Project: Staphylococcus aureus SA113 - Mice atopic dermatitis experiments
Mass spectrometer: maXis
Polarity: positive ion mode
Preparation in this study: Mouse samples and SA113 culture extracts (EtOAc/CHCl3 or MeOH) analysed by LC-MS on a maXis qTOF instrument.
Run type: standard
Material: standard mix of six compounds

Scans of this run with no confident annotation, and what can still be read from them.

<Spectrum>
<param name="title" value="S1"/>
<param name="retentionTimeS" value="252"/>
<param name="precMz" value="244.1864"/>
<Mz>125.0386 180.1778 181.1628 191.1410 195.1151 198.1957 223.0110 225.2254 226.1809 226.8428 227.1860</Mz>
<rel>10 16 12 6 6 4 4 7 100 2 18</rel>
<assignment>"" "" "" "" "" "" "" "" "C13H24NO2+ (H2O lost)" "" ""</assignment>
</Spectrum>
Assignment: Ion C13H26NO3+, likely [M+H]+ of C13H25NO3; structure open. This scan alone may not settle the call. Estimated probability 0.90.

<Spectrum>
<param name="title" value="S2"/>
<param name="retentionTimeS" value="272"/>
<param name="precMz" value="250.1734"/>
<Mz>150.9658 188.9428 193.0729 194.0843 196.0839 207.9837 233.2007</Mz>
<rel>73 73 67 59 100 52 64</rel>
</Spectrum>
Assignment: Tentative composition C13H25NNaO2+. Another ion of the same compound would help confirm this.

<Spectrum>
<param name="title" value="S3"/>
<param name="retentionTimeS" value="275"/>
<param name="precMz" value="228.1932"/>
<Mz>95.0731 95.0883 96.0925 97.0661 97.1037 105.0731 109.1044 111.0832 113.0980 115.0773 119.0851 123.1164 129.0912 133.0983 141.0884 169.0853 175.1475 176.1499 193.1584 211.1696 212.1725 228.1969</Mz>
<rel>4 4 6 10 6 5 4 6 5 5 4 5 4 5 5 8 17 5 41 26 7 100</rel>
<assignment>"" "" "" "C6H9O+ (C7H17NO lost)" "" "" "" "" "C7H13O+ (C6H13NO lost)" "" "C9H11+ (C4H15NO2 lost)" "C9H15+ (C4H11NO2 lost)" "C7H13O2+ (C6H13N lost)" "" "" "" "C13H19+ (2 H2O + NH3 lost)" "" "C13H21O+ (H2O + NH3 lost)" "C13H23O2+ (NH3 lost)" "" "C13H26NO2+ precursor"</assignment>
</Spectrum>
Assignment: [M+H]+ of C13H25NO2; best candidate, uncertain: 1-(heptan-2-ylamino)cyclopentane-1-carboxylic acid, CCCCCC(C)NC1(C(=O)O)CCCC1. Estimated probability 0.65.
Chance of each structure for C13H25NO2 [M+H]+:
  1-(heptan-2-ylamino)cyclopentane-1-carboxylic acid, CCCCCC(C)NC1(C(=O)O)CCCC1 (65%)
  something else (35%)

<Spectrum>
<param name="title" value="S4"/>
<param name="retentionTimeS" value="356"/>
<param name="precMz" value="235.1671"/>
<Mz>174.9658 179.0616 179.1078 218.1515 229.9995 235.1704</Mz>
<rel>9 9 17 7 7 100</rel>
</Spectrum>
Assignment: Tentative composition C15H23O2+.

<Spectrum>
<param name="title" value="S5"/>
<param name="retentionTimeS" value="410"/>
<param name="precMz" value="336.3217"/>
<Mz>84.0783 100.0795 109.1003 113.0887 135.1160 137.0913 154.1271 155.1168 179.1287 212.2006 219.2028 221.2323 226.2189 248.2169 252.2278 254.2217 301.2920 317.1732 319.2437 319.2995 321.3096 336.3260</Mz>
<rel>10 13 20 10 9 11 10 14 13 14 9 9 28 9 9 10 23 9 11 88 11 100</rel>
<assignment>"" "" "C8H13+" "" "C10H15+" "" "" "" "" "C13H26NO+ (C9H16 lost)" "" "" "C14H28NO+ (C8H14 lost)" "" "" "" "C22H37+ (H2O + NH3 lost)" "" "" "C22H39O+ (NH3 lost)" "" "C22H42NO+ precursor"</assignment>
</Spectrum>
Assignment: Tentative composition C22H42NO+. This spectrum alone may not be enough to confirm it. Estimated probability 0.61.

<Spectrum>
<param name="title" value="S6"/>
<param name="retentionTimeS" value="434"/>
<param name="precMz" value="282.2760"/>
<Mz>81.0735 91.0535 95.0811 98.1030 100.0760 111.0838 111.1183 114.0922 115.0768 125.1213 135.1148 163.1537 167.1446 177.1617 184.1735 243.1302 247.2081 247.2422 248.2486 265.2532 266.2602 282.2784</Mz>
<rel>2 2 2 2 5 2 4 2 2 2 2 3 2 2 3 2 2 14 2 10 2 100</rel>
<assignment>"" "C7H7+ (C11H29NO lost)" "" "" "C5H10NO+ (C13H26 lost)" "" "C8H15+ (C10H21NO lost)" "C6H12NO+ (C12H24 lost)" "" "" "" "" "C11H19O+ (C7H17N lost)" "" "" "" "" "C18H31+ (H2O + NH3 lost)" "" "C18H33O+ (NH3 lost)" "" "C18H36NO+ precursor"</assignment>
</Spectrum>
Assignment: Tentatively the lipid FA 18:1 amide (C18H35NO, [M+H]+). Estimated probability 0.64.

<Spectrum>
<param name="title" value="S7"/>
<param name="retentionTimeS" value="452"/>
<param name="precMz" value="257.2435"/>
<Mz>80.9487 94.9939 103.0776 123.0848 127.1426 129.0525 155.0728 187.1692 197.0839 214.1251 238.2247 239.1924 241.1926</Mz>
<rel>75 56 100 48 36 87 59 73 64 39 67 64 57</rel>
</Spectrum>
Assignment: Tentative composition C16H33O2+. This scan alone may not settle the call.

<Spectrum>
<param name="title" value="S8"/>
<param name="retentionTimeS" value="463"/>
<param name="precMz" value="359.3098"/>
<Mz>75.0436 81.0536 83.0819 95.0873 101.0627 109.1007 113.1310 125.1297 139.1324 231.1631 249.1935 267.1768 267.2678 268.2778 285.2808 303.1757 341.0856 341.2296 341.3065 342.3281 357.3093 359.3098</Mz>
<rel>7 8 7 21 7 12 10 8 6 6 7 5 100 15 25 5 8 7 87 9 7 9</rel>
<assignment>"C3H7O2+" "" "" "C7H11+" "" "C8H13+" "" "" "" "" "" "" "C18H35O+ (C3H8O3 lost)" "" "C18H37O2+ (C3H6O2 lost)" "" "" "" "C21H41O3+ (H2O lost)" "" "" ""</assignment>
</Spectrum>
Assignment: Tentative composition C21H43O4+. Estimated probability 0.61.

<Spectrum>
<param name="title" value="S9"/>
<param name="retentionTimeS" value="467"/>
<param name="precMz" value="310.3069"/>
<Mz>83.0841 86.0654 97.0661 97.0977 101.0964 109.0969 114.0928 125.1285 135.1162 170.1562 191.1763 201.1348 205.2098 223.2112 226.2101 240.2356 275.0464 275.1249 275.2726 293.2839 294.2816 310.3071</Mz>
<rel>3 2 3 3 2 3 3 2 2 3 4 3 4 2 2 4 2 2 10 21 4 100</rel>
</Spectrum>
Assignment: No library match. Candidate ion formulas, none certain: C20H40NO+ (score 0.76, explains 47%). The first would be C20H39NO as [M+H]+. Under C20H40NO+: peaks explained: 294.2816 C19H36NO+, 293.2839 C20H37O+, 275.2726 C20H35+, 135.1162 C10H15+, 114.0928 C6H12NO+, 101.0964 C6H13O+, 97.0661 C6H9O+, 83.0841 C6H11+. Mass differences fit NH3 to 293.2839, H2O + NH3 to 275.2726.

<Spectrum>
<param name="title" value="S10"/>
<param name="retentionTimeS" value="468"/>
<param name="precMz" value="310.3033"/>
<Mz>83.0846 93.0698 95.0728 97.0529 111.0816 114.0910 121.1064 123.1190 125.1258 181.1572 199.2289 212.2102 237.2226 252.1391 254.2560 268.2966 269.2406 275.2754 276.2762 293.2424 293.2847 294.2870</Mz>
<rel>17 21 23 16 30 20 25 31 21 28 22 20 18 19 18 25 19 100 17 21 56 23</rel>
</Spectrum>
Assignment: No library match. Formula: undetermined. Mass differences fit C2H2O to 268.2966. By mass alone: 83.0846 C6H11+.

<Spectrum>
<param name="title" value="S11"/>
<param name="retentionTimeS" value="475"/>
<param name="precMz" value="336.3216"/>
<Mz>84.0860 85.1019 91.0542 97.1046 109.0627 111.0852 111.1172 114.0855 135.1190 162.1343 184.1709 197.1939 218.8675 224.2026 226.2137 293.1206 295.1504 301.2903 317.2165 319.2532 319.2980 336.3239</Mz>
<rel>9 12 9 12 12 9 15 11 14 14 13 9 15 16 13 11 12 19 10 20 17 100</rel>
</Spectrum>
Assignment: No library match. Formula: undetermined. Mass differences fit NH3 to 319.2980. By mass alone: 111.1172 C8H15+, 85.1019 C6H13+.

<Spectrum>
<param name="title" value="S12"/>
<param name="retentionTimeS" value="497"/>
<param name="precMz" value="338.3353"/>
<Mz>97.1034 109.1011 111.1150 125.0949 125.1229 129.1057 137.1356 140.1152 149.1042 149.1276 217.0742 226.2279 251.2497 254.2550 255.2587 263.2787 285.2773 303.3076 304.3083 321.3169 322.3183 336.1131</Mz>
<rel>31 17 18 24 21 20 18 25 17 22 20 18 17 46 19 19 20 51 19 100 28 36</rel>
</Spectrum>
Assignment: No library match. Formula: undetermined.

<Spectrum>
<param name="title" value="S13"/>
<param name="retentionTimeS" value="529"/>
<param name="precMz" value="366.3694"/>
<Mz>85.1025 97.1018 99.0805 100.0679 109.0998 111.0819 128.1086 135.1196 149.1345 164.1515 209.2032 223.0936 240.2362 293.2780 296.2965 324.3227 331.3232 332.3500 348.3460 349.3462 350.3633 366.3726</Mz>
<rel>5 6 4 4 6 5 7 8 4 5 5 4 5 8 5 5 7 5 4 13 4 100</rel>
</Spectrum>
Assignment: Tentative composition C24H48NO+. This scan alone may not settle the call.
